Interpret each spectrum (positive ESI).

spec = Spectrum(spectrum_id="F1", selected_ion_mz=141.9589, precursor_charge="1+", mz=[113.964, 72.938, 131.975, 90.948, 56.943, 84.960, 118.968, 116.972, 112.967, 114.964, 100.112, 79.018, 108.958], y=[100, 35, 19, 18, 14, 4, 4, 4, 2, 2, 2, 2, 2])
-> Likely inorganic or metal-containing ion. (p = 0.80). It comes off at 4.9 min.

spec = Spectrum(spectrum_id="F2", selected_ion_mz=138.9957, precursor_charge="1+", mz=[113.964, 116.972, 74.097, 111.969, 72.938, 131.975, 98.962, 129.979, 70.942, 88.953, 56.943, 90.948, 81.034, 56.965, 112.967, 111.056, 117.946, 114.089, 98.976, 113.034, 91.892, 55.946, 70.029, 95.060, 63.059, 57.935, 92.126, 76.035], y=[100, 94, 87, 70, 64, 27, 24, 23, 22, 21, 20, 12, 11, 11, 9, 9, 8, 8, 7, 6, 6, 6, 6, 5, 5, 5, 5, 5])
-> Likely inorganic or metal-containing ion. (p = 0.80). It comes off at 4.9 min.

spec = Spectrum(spectrum_id="F3", selected_ion_mz=360.1812, precursor_charge="1+", mz=[163.076, 105.034, 164.079, 106.037], y=[100, 38, 12, 3], ann=["C10H11O2+", "C7H5O+", "", ""])
-> [M+NH4]+ of C20H22O5; best candidate, uncertain: Di(propylene glycol) dibenzoate, CC(COCC(C)OC(=O)c1ccccc1)OC(=O)c1ccccc1. Class: Benzene and substituted derivatives. (p = 0.63). It comes off at 4.9 min.
Chance of each structure for C20H22O5 [M+NH4]+: 0.63 Di(propylene glycol) dibenzoate, CC(COCC(C)OC(=O)c1ccccc1)OC(=O)c1ccccc1 | 0.14 2-(2-benzoyloxypropoxy)propyl benzoate, CC(COC(=O)c1ccccc1)OCC(C)OC(=O)c1ccccc1 | 0.06 2-(1-benzoyloxypropan-2-yloxy)propyl benzoate, CC(COC(=O)c1ccccc1)OC(C)COC(=O)c1ccccc1 | 0.04 3-(3-benzoyloxypropoxy)propyl benzoate, O=C(OCCCOCCCOC(=O)c1ccccc1)c1ccccc1 | 0.13 none of these

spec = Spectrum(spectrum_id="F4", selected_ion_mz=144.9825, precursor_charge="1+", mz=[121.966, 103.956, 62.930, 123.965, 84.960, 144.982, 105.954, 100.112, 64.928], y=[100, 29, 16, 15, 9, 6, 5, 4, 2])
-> Likely inorganic or metal-containing ion. (p = 0.80). It comes off at 4.9 min.

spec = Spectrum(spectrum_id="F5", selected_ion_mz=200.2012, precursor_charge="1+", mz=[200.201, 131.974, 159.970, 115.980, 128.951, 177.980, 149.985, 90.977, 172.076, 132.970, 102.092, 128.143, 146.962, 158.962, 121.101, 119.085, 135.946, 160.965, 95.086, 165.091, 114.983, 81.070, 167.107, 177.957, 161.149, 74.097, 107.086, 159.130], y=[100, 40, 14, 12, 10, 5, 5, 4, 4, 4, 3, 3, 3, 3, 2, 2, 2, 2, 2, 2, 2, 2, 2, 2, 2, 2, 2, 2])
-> The ion is C12H26NO+. A better scan would help confirm this. It comes off at 5.0 min.

spec = Spectrum(spectrum_id="F6", selected_ion_mz=277.2380, precursor_charge="1+", mz=[89.060, 71.086, 151.097, 80.948, 57.070, 133.086, 90.977, 85.101, 149.024, 157.050, 64.978, 90.063, 219.058, 259.168, 202.951, 251.795, 107.085, 105.057, 164.818, 103.896], y=[100, 33, 31, 27, 26, 22, 20, 16, 15, 13, 12, 9, 9, 7, 5, 5, 5, 5, 5, 4], ann=["", "C5H11+", "C6H15O4+", "", "C4H9+", "", "", "C6H13+", "", "", "", "", "", "", "", "", "C8H11+", "", "", ""])
-> [M+H]+ of C15H32O4; best candidate, uncertain: 2-[2-(2-nonoxyethoxy)ethoxy]ethanol, CCCCCCCCCOCCOCCOCCO. Class: Organooxygen compounds. (p = 0.69). It comes off at 4.9 min.
Chance of each structure for C15H32O4 [M+H]+: 0.69 2-[2-(2-nonoxyethoxy)ethoxy]ethanol, CCCCCCCCCOCCOCCOCCO | 0.31 none of these

spec = Spectrum(spectrum_id="F7", selected_ion_mz=273.1702, precursor_charge="1+", mz=[115.039, 171.102, 90.977, 69.034, 204.957, 97.101, 133.065, 134.867, 88.076, 109.101, 69.032, 166.961, 97.065, 235.853, 55.055, 51.048], y=[100, 62, 59, 50, 10, 9, 9, 8, 7, 7, 7, 7, 7, 7, 6, 6], ann=["C5H7O3+", "C9H15O3+", "", "C4H5O+", "", "C7H13+", "C9H9O+", "", "", "C8H13+", "", "", "C6H9O+", "", "C4H7+", ""])
-> Likely formula C14H24O5 ([M+H]+, ion C14H25O5+). A better scan would help confirm this. (p = 0.92). It comes off at 5.0 min.
Chance of each structure for C14H24O5 [M+H]+: 0.49 dibutyl oxolane-2,5-dicarboxylate, CCCCOC(=O)C1CCC(C(=O)OCCCC)O1 | 0.06 bis(2-methylpropyl) oxolane-2,5-dicarboxylate, CC(C)COC(=O)C1CCC(C(=O)OCC(C)C)O1 | 0.45 none of these

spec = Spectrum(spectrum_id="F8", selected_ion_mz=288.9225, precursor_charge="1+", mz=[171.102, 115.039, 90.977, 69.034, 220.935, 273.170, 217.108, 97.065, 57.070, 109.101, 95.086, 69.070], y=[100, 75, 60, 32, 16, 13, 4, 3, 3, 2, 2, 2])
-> Low-mass fragments fit 69.034 C4H5O+. It comes off at 4.9 min.

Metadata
Mass spectrometer: Q Exactive
Method: C18 positive mode DDA Q Exactive
Run type: blank
Dataset: Maternal Infant Mouse Antibiotics
Tags: antibiotics, milk
